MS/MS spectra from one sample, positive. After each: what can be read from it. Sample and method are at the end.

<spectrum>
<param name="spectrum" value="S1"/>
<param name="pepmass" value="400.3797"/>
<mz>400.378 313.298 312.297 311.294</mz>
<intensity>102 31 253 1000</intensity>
<ion>"precursor" "" "" "C20H39O2+ (loss of C4H11NO)"</ion>
</spectrum>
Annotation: Tentatively 2-hydroxyethyl-dimethyl-(2-octadecanoyloxyethyl)azanium, CCCCCCCCCCCCCCCCCC(=O)OCC[N+](C)(C)CCO or a related isomer (C24H50NO3, [M]+). It comes off at 458 s.
Candidates for C24H50NO3 [M]+, with the chance of each: 2-hydroxyethyl-dimethyl-(2-octadecanoyloxyethyl)azanium, CCCCCCCCCCCCCCCCCC(=O)OCC[N+](C)(C)CCO, p=59% | something else, p=41%

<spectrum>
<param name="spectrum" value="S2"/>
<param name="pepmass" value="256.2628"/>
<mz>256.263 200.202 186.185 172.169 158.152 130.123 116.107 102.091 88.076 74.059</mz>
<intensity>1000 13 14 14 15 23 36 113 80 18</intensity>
<ion>"precursor" "" "C11H24NO+ (loss of C5H10)" "C10H22NO+ (loss of C6H12)" "" "C7H16NO+" "C6H14NO+" "C5H12NO+" "C4H10NO+" "C3H8NO+"</ion>
</spectrum>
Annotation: [M+H]+ of C16H33NO; probably amylamine-C11:0, CCCCCCCCCCC(=O)NCCCCC or a near isomer. It comes off at 463 s.

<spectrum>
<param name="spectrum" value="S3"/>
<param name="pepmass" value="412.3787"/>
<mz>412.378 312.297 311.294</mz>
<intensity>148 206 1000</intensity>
<ion>"precursor" "" "C20H39O2+"</ion>
</spectrum>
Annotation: Best ion formula, uncertain: C25H50NO3+. It comes off at 468 s.
Candidates for C25H50NO3 [M]+, with the chance of each: 2-(4-methylmorpholin-4-ium-4-yl)ethyl octadecanoate, CCCCCCCCCCCCCCCCCC(=O)OCC[N+]1(C)CCOCC1, p=24% | something else, p=76%

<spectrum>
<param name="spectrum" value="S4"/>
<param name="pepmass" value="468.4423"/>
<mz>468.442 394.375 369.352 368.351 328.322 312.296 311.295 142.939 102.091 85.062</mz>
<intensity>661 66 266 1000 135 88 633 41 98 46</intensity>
<ion>"precursor" "" "" "C23H46NO2+" "C20H42NO2+" "" "C20H39O2+" "" "C5H12NO+" ""</ion>
</spectrum>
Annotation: Tentatively CCCCCCCCCCCCCCCCCC(=O)OCCN1C(C)(C)CC(O)CC1(C)C or a related isomer (C29H57NO3, [M+H]+). Likely class: Fatty Acyls. It comes off at 470 s.
Candidates for C29H57NO3 [M+H]+, with the chance of each: CCCCCCCCCCCCCCCCCC(=O)OCCN1C(C)(C)CC(O)CC1(C)C, p=62% | something else, p=38%

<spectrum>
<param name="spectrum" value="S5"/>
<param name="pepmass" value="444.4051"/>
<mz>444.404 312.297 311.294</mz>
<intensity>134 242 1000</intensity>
<ion>"precursor" "" "C20H39O2+"</ion>
</spectrum>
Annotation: Best ion formula, uncertain: C26H54NO4+. It comes off at 471 s.
Candidates for C26H54NO4 [M]+, with the chance of each: CCCCCCCCCCCCCCCCCC(=O)OCC[N+](C)(C)CCOCCO (in silico), p=11% | something else, p=89%

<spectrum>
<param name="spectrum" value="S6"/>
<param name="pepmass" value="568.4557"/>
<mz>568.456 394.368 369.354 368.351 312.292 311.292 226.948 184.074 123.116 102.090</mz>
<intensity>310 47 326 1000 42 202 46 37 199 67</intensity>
<ion>"precursor" "C25H48NO2+" "" "C23H46NO2+" "" "C20H39O2+" "" "" "C9H15+" ""</ion>
</spectrum>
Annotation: Ion C33H62NO6+, likely [M+H]+ of C33H61NO6; structure open. It comes off at 477 s.
Candidates for C33H61NO6 [M+H]+, with the chance of each: CCCCCCCCCCCCCCCCCC(=O)OCCN1C(C)(C)CC(OC(=O)CCC(=O)O)CC1(C)C (in silico), p=21% | something else, p=79%

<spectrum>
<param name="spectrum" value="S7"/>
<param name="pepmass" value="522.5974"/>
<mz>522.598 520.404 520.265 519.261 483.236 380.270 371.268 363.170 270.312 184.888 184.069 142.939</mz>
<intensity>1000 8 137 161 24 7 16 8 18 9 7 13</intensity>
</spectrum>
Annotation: Best ion formula, uncertain: C36H76N+. This scan alone may not settle the call. It comes off at 499 s.

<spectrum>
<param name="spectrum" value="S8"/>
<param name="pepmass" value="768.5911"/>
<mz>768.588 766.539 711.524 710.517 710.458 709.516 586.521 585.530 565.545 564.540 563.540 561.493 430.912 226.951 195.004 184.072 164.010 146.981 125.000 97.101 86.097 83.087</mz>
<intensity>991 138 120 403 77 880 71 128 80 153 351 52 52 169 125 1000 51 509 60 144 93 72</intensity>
<ion>"precursor" "" "" "" "" "C41H74O7P+ (loss of C3H9N)" "" "" "" "" "C37H71O3+" "" "" "" "" "C5H15NO4P+" "C4H7NO4P+" "" "C2H6O4P+" "C7H13+" "" ""</ion>
</spectrum>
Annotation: Likely the lipid PC O-36:4 (C44H82NO7P, [M+H]+). This scan alone may not settle the call. It comes off at 537 s.

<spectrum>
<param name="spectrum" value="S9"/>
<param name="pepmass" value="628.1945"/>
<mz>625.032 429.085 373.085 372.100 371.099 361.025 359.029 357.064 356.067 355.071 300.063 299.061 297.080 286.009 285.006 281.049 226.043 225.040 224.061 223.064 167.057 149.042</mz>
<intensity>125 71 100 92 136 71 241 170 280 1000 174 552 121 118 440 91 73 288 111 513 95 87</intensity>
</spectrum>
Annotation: Likely siloxane background ion. It comes off at 538 s.

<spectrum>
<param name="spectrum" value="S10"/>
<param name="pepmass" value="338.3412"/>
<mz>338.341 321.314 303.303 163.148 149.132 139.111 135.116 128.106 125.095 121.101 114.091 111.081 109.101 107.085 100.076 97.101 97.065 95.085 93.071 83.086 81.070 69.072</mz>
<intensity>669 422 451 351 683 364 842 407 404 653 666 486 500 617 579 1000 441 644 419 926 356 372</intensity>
<ion>"precursor" "C22H41O+ (loss of NH3)" "C22H39+ (loss of H2O + NH3)" "C12H19+" "C11H17+" "C9H15O+" "C10H15+" "C7H14NO+" "C8H13O+" "C9H13+" "C6H12NO+" "C7H11O+" "C8H13+" "C8H11+" "C5H10NO+" "C7H13+" "C6H9O+" "C7H11+" "C7H9+" "C6H11+" "C6H9+" ""</ion>
</spectrum>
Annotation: Ion C22H44NO+, likely [M+H]+ of C22H43NO; structure open. It comes off at 550 s.

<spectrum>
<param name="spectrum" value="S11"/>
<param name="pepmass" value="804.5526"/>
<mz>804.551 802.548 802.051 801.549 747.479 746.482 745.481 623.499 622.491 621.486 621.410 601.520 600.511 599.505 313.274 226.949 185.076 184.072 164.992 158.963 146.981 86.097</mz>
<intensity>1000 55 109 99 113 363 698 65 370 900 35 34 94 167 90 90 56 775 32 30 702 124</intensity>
<ion>"precursor" "" "" "" "C40H71NNaO8P+•" "C41H72NaO8P+•" "" "" "" "" "" "" "" "" "C19H37O3+" "" "" "" "" "" "C2H5NaO4P+" ""</ion>
</spectrum>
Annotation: Tentatively the lipid PC 36:4 (C44H80NO8P, [M+Na]+). It comes off at 557 s.

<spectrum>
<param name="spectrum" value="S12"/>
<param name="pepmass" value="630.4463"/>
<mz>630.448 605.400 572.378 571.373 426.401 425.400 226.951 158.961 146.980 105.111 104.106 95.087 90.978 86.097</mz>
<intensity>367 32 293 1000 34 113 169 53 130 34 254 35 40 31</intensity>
<ion>"precursor" "" "" "C29H57NaO7P+ (loss of C3H9N)" "" "" "" "" "" "" "C5H14NO+" "" "" ""</ion>
</spectrum>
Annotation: Likely the lipid LPC 24:0 (C32H66NO7P, [M+Na]+). It comes off at 560 s.

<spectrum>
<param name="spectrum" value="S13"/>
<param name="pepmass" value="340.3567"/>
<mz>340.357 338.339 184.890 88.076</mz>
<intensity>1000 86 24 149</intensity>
<ion>"precursor" "" "" "C4H10NO+"</ion>
</spectrum>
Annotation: Best ion formula, uncertain: C22H46NO+. It comes off at 566 s.
Candidates for C22H45NO [M+H]+, with the chance of each: Docosanamide, CCCCCCCCCCCCCCCCCCCCCC(N)=O, p=16% | something else, p=84%

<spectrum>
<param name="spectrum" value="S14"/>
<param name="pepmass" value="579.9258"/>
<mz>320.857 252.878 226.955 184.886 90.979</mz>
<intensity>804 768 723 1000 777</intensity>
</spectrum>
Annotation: Likely inorganic or metal-containing ion. It comes off at 570 s.

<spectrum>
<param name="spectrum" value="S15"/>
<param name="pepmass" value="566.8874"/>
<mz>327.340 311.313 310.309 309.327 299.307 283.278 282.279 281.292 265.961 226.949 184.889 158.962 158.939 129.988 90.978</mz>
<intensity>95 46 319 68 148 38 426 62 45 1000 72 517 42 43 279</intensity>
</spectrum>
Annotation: Likely salt cluster ion: C8O8F12Na5+. It comes off at 584 s.

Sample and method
Sample origin: Mus musculus
MS platform: impact
Preparation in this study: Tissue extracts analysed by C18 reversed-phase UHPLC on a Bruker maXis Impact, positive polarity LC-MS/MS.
Material: cervix
Method: C18 RP-UHPLC positive maXis Impact
